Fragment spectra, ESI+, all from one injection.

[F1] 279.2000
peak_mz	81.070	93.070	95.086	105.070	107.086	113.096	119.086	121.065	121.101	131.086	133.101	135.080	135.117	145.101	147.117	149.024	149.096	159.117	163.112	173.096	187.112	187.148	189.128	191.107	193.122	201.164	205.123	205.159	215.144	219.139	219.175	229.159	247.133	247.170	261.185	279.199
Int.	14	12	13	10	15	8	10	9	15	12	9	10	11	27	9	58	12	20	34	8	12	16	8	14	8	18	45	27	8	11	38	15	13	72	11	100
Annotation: No annotation. Retention time: 10.2 min.

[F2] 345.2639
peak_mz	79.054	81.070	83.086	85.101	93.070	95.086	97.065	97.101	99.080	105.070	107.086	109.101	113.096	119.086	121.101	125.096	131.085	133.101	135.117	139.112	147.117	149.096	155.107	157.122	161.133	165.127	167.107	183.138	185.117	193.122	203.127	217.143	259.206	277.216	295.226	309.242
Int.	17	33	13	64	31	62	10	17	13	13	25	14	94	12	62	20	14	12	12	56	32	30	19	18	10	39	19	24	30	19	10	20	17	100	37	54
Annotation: Tentatively the lipid FA 18:1;O3 methyl ester (C19H36O5, [M+H]+). (p = 0.54). Retention time: 10.1 min.
Peaks: 79.054: C6H7+ | 81.070: C6H9+ | 83.086: C6H11+ | 85.101: C6H13+ | 93.070: C7H9+ | 95.086: C7H11+ | 97.065: C6H9O+ | 97.101: C7H13+ | 99.080: C6H11O+ | 105.070: C8H9+ | 107.086: C8H11+ | 109.101: C8H13+ | 113.096: C7H13O+ | 119.086: C9H11+ | 121.101: C9H13+ | 125.096: C8H13O+ | 131.085: C10H11+ | 133.101: C10H13+ | 135.117: C10H15+ | 139.112: C9H15O+ | 147.117: C11H15+ (loss of C8H22O5) | 149.096: C10H13O+ (loss of C9H24O4) | 155.107: C9H15O2+ (loss of C10H22O3) | 157.122: C9H17O2+ (loss of C10H20O3) | 161.133: C12H17+ (loss of C7H20O5) | 165.127: C11H17O+ (loss of C8H20O4) | 167.107: C10H15O2+ (loss of C9H22O3) | 183.138: C11H19O2+ (loss of C8H18O3) | 185.117: C10H17O3+ (loss of C9H20O2) | 203.127: C10H19O4+ (loss of C9H18O) | 217.143: C11H21O4+ (loss of C8H16O) | 259.206: C18H27O+ (loss of CH10O4) | 277.216: C18H29O2+ (loss of CH8O3) | 295.226: C18H31O3+ (loss of CH6O2) | 309.242: C19H33O3+ (loss of 2 H2O)

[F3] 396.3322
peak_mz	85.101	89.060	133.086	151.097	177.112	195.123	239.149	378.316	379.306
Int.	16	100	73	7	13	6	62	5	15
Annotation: [M+NH4]+ of C20H42O6; a weak lead is 2-[2-[2-[2-(2-decoxyethoxy)ethoxy]ethoxy]ethoxy]ethanol, CCCCCCCCCCOCCOCCOCCOCCOCCO or something close to it. Likely class: Organooxygen compounds. (p = 0.50). Retention time: 10.3 min.
Peaks: 85.101: C6H13+ | 89.060: C4H9O2+ | 133.086: C6H13O3+ | 151.097: C6H15O4+ | 177.112: C8H17O4+ | 195.123: C8H19O5+ | 239.149: C10H23O6+ (loss of C10H23N) | 379.306: C20H43O6+ (loss of NH3)
Ranked candidates for C20H42O6 [M+NH4]+: 2-[2-[2-[2-(2-decoxyethoxy)ethoxy]ethoxy]ethoxy]ethanol, CCCCCCCCCCOCCOCCOCCOCCOCCO (0.50) | CCCCC(C)CCCCOCCOCCOCCOCCOCCO (0.06) | CCCCCCC(C)CCOCCOCCOCCOCCOCCO (0.05) | CC(C)CCCCCCCOCCOCCOCCOCCOCCO (0.04) | CCCCCC(C)CCCOCCOCCOCCOCCOCCO (0.04) | none of these (0.31)

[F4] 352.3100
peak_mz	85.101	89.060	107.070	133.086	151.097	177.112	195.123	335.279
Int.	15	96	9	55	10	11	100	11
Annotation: Low-mass fragments fit 151.097 C6H15O4+, 133.086 C6H13O3+, 107.070 C4H11O3+, 89.060 C4H9O2+, 85.101 C6H13+. Possible markers: 133.086 (polyethylene glycol unit), 89.060 (polyethylene glycol unit). Retention time: 10.3 min.

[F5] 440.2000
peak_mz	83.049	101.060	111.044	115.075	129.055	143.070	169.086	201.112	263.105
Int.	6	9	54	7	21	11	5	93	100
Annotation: Low-mass fragments fit 169.086 C9H13O3+, 143.070 C7H11O3+, 129.055 C6H9O3+, 115.075 C6H11O2+, 111.044 C6H7O2+, 101.060 C5H9O2+, 83.049 C5H7O+. Retention time: 10.0 min.

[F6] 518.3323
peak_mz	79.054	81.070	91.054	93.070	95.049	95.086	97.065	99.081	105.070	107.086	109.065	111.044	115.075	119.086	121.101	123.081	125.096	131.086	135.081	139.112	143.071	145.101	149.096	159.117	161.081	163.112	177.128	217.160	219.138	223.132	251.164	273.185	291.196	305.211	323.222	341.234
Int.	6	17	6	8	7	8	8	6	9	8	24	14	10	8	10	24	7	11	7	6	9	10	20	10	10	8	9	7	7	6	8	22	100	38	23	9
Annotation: Likely formula C26H44O9 ([M+NH4]+, ion C26H48NO9+). (p = 0.97). Retention time: 10.1 min.
Peaks: 79.054: C6H7+ | 81.070: C6H9+ | 91.054: C7H7+ | 93.070: C7H9+ | 95.049: C6H7O+ | 95.086: C7H11+ | 97.065: C6H9O+ | 99.081: C6H11O+ | 105.070: C8H9+ | 107.086: C8H11+ | 109.065: C7H9O+ | 111.044: C6H7O2+ | 115.075: C6H11O2+ | 119.086: C9H11+ | 121.101: C9H13+ | 123.081: C8H11O+ | 125.096: C8H13O+ | 131.086: C10H11+ | 135.081: C9H11O+ | 139.112: C9H15O+ | 143.071: C7H11O3+ | 145.101: C11H13+ | 149.096: C10H13O+ | 159.117: C12H15+ | 161.081: C7H13O4+ | 163.112: C11H15O+ | 177.128: C12H17O+ | 219.138: C14H19O2+ | 223.132: C13H19O3+ | 251.164: C15H23O3+ | 273.185: C18H25O2+ | 323.222: C19H31O4+ (loss of C7H17NO5) | 341.234: C19H33O5+ (loss of C7H15NO4)

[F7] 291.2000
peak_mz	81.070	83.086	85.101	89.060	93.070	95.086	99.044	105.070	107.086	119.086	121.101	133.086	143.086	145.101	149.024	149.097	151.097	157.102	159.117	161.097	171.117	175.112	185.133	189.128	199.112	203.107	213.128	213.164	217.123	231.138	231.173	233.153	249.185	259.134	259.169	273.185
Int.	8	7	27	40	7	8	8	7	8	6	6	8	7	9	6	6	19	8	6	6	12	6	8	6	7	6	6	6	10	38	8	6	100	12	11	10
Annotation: Low-mass fragments fit 133.086 C6H13O3+, 89.060 C4H9O2+, 85.101 C6H13+, 83.086 C6H11+, 81.070 C6H9+. Possible markers: 89.060 (polyethylene glycol unit). Retention time: 10.1 min.

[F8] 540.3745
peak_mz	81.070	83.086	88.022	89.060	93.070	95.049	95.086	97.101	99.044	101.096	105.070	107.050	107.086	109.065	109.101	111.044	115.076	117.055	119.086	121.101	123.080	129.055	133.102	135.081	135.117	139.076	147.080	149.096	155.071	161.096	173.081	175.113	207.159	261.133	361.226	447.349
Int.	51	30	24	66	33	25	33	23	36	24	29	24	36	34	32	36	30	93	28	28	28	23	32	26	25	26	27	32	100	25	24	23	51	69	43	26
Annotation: [M+NH4]+ of C26H50O10; a weak lead is bis[2-[2-(2-butoxyethoxy)ethoxy]ethyl] hexanedioate, CCCCOCCOCCOCCOC(=O)CCCCC(=O)OCCOCCOCCOCCCC or something close to it. (p = 0.51). Retention time: 10.2 min.
Peaks: 81.070: C6H9+ | 83.086: C6H11+ | 89.060: C4H9O2+ | 93.070: C7H9+ | 95.049: C6H7O+ | 95.086: C7H11+ | 97.101: C7H13+ | 99.044: C5H7O2+ | 101.096: C6H13O+ | 105.070: C8H9+ | 107.050: C7H7O+ | 107.086: C8H11+ | 109.065: C7H9O+ | 109.101: C8H13+ | 111.044: C6H7O2+ | 115.076: C6H11O2+ | 117.055: C5H9O3+ | 119.086: C9H11+ | 121.101: C9H13+ | 123.080: C8H11O+ | 129.055: C6H9O3+ | 133.102: C10H13+ | 135.081: C9H11O+ | 135.117: C10H15+ | 139.076: C8H11O2+ | 147.080: C10H11O+ | 149.096: C10H13O+ | 155.071: C8H11O3+ | 161.096: C11H13O+ | 173.081: C8H13O4+ | 175.113: C12H15O+ | 207.159: C10H23O4+ | 261.133: C12H21O6+
Ranked candidates for C26H50O10 [M+NH4]+: bis[2-[2-(2-butoxyethoxy)ethoxy]ethyl] hexanedioate, CCCCOCCOCCOCCOC(=O)CCCCC(=O)OCCOCCOCCOCCCC (0.22) | none of these (0.78)

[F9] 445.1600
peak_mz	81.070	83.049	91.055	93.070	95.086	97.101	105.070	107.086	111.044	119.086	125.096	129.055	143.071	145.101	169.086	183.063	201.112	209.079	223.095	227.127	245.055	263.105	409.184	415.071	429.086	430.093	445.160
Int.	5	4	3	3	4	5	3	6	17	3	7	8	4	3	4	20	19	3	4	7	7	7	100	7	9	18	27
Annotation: Likely formula C19H31ClO8 ([M+Na]+, ion C19H31ClNaO8+). (p = 0.90). Retention time: 10.0 min.
Peaks: 81.070: C6H9+ | 97.101: C7H13+ | 107.086: C8H11+ | 111.044: C6H7O2+ | 125.096: C8H13O+ | 129.055: C6H9O3+ | 183.063: C7H12NaO4+ | 201.112: C10H17O4+ | 223.095: C10H16NaO4+ | 227.127: C12H19O4+ | 245.055: C9H15ClNaO4+ | 409.184: C19H30NaO8+ (loss of HCl) | 445.160: precursor

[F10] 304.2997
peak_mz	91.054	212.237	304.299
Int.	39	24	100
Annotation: [M]+ of C21H38N: Benzododecinium, CCCCCCCCCCCC[N+](C)(C)Cc1ccccc1, or an isomer much like it. Likely class: Benzene and substituted derivatives. (p = 0.97). Retention time: 10.0 min.
Peaks: 91.054: C7H7+ | 212.237: C14H30N+ (loss of C7H8) | 304.299: precursor
Ranked candidates for C21H38N [M]+: Benzododecinium, CCCCCCCCCCCC[N+](C)(C)Cc1ccccc1 (0.97) | none of these (0.03)

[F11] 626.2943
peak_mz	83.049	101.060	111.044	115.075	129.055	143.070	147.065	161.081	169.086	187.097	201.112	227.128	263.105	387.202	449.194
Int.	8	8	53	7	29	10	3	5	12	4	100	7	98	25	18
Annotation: Best ion formula, uncertain: C28H49ClNO12+. (p = 0.67). Retention time: 10.4 min.
Peaks: 83.049: C5H7O+ | 101.060: C5H9O2+ | 111.044: C6H7O2+ | 115.075: C6H11O2+ | 129.055: C6H9O3+ | 143.070: C7H11O3+ | 161.081: C7H13O4+ | 169.086: C9H13O3+ | 201.112: C10H17O4+ | 227.128: C12H19O4+ | 263.105: C12H20ClO4+ | 387.202: C19H31O8+ | 449.194: C21H34ClO8+ (loss of C7H15NO4)

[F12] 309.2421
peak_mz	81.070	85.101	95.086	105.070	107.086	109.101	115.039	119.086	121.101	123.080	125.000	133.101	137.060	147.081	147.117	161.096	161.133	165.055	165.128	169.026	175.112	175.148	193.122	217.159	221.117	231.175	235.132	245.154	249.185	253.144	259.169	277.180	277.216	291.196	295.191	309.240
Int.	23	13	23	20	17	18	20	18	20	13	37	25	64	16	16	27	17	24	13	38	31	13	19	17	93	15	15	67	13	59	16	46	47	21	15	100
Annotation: Mass differences fit CH4O to 277.216. Low-mass fragments fit 165.128 C11H17O+, 161.133 C12H17+, 147.117 C11H15+, 137.060 C8H9O2+, 133.101 C10H13+, 123.080 C8H11O+, 121.101 C9H13+, 119.086 C9H11+, 115.039 C5H7O3+, 109.101 C8H13+, 107.086 C8H11+, 105.070 C8H9+, 95.086 C7H11+, 85.101 C6H13+, 81.070 C6H9+. Retention time: 10.1 min.

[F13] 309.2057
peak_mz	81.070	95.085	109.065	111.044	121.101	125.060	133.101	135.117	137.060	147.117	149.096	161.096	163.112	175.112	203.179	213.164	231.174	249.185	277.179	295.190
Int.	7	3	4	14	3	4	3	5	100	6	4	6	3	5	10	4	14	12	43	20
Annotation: Likely formula C18H28O4 ([M+H]+, ion C18H29O4+). (p = 0.80). Retention time: 10.0 min.
Peaks: 81.070: C6H9+ | 111.044: C6H7O2+ (loss of C12H22O2) | 135.117: C10H15+ (loss of C8H14O4) | 137.060: C8H9O2+ (loss of C10H20O2) | 147.117: C11H15+ (loss of C7H14O4) | 149.096: C10H13O+ (loss of C8H16O3) | 161.096: C11H13O+ (loss of C7H16O3) | 175.112: C12H15O+ (loss of C6H14O3) | 203.179: C15H23+ (loss of C3H6O4) | 213.164: C16H21+ (loss of C2H8O4) | 231.174: C16H23O+ (loss of C2H6O3) | 249.185: C16H25O2+ (loss of C2H4O2) | 277.179: C17H25O3+ (loss of CH4O) | 295.190: C17H27O4+ (loss of CH2)

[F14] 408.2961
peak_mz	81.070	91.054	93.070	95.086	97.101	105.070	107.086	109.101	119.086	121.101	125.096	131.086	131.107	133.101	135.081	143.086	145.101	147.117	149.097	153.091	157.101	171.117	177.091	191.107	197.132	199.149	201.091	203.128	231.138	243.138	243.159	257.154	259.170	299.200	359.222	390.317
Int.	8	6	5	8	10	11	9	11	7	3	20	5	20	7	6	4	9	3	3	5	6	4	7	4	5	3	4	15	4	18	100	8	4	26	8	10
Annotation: Formula candidates: C20H42NO7+ (61% of fragment height). Low-mass fragments fit 157.101 C12H13+, 153.091 C9H13O2+, 145.101 C11H13+, 135.081 C9H11O+, 133.101 C10H13+, 131.107 C7H15O2+, 125.096 C8H13O+, 119.086 C9H11+, 109.101 C8H13+, 107.086 C8H11+, 105.070 C8H9+, 97.101 C7H13+, 95.086 C7H11+, 91.054 C7H7+, 81.070 C6H9+. Retention time: 10.2 min.

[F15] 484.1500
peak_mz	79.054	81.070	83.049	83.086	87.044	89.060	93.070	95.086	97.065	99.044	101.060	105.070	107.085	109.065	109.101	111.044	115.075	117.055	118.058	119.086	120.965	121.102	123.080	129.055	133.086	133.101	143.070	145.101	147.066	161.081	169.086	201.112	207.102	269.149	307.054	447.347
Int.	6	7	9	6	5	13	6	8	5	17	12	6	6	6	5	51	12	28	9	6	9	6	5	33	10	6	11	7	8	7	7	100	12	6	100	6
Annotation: Low-mass fragments fit 161.081 C7H13O4+, 147.066 C6H11O4+, 145.101 C11H13+, 143.070 C7H11O3+, 133.101 C10H13+, 133.086 C6H13O3+, 129.055 C6H9O3+, 123.080 C8H11O+, 121.102 C9H13+, 119.086 C9H11+, 117.055 C5H9O3+, 115.075 C6H11O2+, 111.044 C6H7O2+, 109.101 C8H13+, 109.065 C7H9O+, 107.085 C8H11+, 105.070 C8H9+, 101.060 C5H9O2+, 99.044 C5H7O2+, 97.065 C6H9O+, 95.086 C7H11+, 93.070 C7H9+, 89.060 C4H9O2+, 87.044 C4H7O2+, 83.086 C6H11+, 83.049 C5H7O+, 81.070 C6H9+, 79.054 C6H7+. Retention time: 10.1 min.

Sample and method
Source given for the study: environmental samples
Acquired on: Q Exactive
Study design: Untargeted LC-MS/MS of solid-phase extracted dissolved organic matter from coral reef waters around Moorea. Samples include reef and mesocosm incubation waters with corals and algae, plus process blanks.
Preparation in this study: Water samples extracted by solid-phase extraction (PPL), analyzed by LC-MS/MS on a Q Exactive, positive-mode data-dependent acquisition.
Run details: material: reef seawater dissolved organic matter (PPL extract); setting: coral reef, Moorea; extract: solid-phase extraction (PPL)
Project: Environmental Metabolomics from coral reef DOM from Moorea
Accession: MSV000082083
